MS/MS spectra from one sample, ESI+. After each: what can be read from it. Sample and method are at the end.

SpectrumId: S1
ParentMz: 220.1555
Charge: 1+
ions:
  95.0608: 60  # C5H7N2+ (C6H11N3 lost)
  109.0763: 41  # C6H9N2+ (C5H9N3 lost)
  110.0716: 77  # C5H8N3+ (C6H10N2 lost)
  112.0873: 83  # C5H10N3+ (C6H8N2 lost)
  136.0868: 77  # C7H10N3+ (C4H8N2 lost)
  137.0822: 100  # C6H9N4+ (C5H9N lost)
  161.0821: 42  # C8H9N4+ (C3H9N lost)
  178.1088: 77  # C8H12N5+ (C3H6 lost)
  179.0924: 72
  220.1549: 64  # C11H18N5+ precursor
Interpretation: Tentative composition C11H18N5+. Observed at 305 s.

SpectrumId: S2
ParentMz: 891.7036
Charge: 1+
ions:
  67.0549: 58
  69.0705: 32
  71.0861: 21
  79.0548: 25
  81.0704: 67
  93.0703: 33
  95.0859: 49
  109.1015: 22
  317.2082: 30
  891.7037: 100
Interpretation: Small ions: 109.1015 C8H13+, 95.0859 C7H11+, 93.0703 C7H9+, 81.0704 C6H9+, 79.0548 C6H7+, 71.0861 C5H11+, 69.0705 C5H9+, 67.0549 C5H7+. No formula scored well. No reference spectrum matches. Observed at 306 s.

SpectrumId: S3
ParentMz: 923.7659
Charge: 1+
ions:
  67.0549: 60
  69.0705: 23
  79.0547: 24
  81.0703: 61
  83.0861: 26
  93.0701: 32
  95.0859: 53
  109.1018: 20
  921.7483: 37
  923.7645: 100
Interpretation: Small ions: 109.1018 C8H13+, 95.0859 C7H11+, 93.0701 C7H9+, 83.0861 C6H11+, 81.0703 C6H9+, 79.0547 C6H7+, 69.0705 C5H9+, 67.0549 C5H7+. No formula scored well. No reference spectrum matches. Observed at 306 s.

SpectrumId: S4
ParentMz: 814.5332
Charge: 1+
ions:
  60.0815: 5  # C3H10N+
  81.0704: 5  # C6H9+
  86.0969: 26  # C5H12N+
  95.0859: 4
  120.9663: 5
  125.0000: 18
  164.0083: 3
  184.0734: 100
  185.0771: 5
  197.0810: 5  # C10H13O4+
Interpretation: Tentative composition C45H78NNaO8P+. This ion alone may not settle the call. Observed at 306 s.

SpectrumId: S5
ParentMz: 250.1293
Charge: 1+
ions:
  56.0502: 21  # C3H6N+ (C8H10N4O2 lost)
  59.0499: 78  # C3H7O+ (C8H9N5O lost)
  70.0655: 24  # C4H8N+ (C7H8N4O2 lost)
  81.0705: 24  # C6H9+ (C5H7N5O2 lost)
  109.0763: 21  # C6H9N2+ (C5H7N3O2 lost)
  110.0717: 26  # C5H8N3+ (C6H8N2O2 lost)
  112.0873: 29  # C5H10N3+ (C6H6N2O2 lost)
  124.0871: 100  # C6H10N3+ (C5H6N2O2 lost)
  125.0905: 70
  136.0871: 28  # C7H10N3+ (C4H6N2O2 lost)
Interpretation: Tentative composition C11H16N5O2+. This ion alone may not settle the call. Observed at 306 s.

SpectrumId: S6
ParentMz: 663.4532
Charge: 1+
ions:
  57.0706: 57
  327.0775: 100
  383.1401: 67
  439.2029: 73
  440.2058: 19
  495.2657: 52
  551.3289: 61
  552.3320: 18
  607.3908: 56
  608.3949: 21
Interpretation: Losses from the precursor: C4H8 to 607.3908. Small ions: 57.0706 C4H9+. No formula scored well. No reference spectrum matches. Observed at 307 s.

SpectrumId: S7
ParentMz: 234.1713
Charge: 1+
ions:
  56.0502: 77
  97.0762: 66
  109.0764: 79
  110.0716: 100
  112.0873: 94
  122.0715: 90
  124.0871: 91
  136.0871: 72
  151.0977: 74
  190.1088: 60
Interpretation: Small ions: 136.0871 C7H10N3+, 124.0871 C6H10N3+, 122.0715 C6H8N3+, 112.0873 C5H10N3+, 110.0716 C5H8N3+, 109.0764 C6H9N2+, 97.0762 C5H9N2+, 56.0502 C3H6N+. Ranked ion formulas (unconfirmed): C12H20N5+, score 0.41. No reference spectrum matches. Observed at 309 s.

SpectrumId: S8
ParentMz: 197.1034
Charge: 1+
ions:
  70.0658: 18  # C4H8N+ (C4H5N3O2 lost)
  85.0765: 17  # C4H9N2+ (C4H4N2O2 lost)
  91.0546: 100
  110.0716: 27  # C5H8N3+ (C3H5NO2 lost)
  112.0874: 20  # C5H10N3+ (C3H3NO2 lost)
  113.0825: 36  # C4H9N4+ (C4H4O2 lost)
  137.0820: 23  # C6H9N4+ (C2H4O2 lost)
  151.0975: 18  # C7H11N4+ (CH2O2 lost)
  155.0927: 26  # C6H11N4O+ (C2H2O lost)
  179.0928: 23  # C8H11N4O+ (H2O lost)
Interpretation: C8H13N4O2+; most likely C8H12N4O2 as [M+H]+. No structure assigned. This scan alone may not settle the call. Observed at 310 s.

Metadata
MS platform: Q Exactive
Method: C8 column, positive mode, Q Exactive
Run type: blank
Project: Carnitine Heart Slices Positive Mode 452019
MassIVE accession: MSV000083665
